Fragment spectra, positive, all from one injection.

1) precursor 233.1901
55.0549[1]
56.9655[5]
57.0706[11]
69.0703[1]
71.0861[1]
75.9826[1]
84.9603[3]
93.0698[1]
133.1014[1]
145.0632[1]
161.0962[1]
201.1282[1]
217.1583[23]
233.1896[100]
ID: Likely formula C16H24O ([M+H]+, ion C16H25O+). It comes off at 356 s.
Fragment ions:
  57.0706 C4H9+
  69.0703 C5H9+
  133.1014 C10H13+
  161.0962 C11H13O+ (C5H12 lost)
  217.1583 C15H21O+ (CH4 lost)
  233.1896 C16H25O+ (precursor)
Possible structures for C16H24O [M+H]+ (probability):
  1-(3,5-ditert-butylphenyl)ethanone, CC(=O)c1cc(C(C)(C)C)cc(C(C)(C)C)c1: 8%
  2,6-ditert-butyl-4-ethenylphenol, C=Cc1cc(C(C)(C)C)c(O)c(C(C)(C)C)c1: 8%
  none of these: 84%

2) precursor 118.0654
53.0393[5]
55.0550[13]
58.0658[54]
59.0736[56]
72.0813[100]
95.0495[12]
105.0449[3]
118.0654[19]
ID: The ion is C8H8N+. It comes off at 357 s.

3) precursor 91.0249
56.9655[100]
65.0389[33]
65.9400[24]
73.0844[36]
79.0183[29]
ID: No confident formula. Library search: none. It comes off at 357 s.

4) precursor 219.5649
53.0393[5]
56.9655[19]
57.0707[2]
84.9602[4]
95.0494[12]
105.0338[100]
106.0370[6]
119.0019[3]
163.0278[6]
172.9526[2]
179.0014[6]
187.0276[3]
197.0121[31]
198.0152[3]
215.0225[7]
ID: No confident formula. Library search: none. It comes off at 359 s.

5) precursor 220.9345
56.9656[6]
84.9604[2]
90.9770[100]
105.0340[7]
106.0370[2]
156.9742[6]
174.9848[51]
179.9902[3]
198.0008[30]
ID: Reads as inorganic or metal-containing ion. It comes off at 359 s.

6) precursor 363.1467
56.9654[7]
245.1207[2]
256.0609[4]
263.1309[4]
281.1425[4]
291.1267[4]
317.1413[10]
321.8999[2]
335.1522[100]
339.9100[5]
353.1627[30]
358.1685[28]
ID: Mass differences fit CO to 335.1522, CH2O2 to 317.1413. Tentative formulas, best first: C16H27O7S+, score 0.59; C19H24ClN2O3+, score 0.13. Top candidate: [M+H]+ of C16H26O7S. If C16H27O7S+: main product ions: 335.1522 C15H27O6S+, 317.1413 C15H25O5S+, 263.1309 C12H23O4S+. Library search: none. It comes off at 363 s.

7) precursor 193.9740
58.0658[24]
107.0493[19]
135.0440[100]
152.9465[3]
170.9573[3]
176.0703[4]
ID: No confident formula. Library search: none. It comes off at 364 s.

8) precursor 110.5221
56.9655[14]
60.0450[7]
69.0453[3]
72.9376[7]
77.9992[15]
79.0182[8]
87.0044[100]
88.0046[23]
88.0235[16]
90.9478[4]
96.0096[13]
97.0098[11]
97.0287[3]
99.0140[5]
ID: No confident formula. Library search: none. It comes off at 366 s.

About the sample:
MS platform: Q Exactive Plus
State: OK
Extract: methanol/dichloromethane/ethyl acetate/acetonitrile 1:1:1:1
Material: backyard soil
Setting: city: Oklahoma City
Method: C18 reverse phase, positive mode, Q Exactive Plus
Project: Universtiy of Oklahoma USA soils 2019
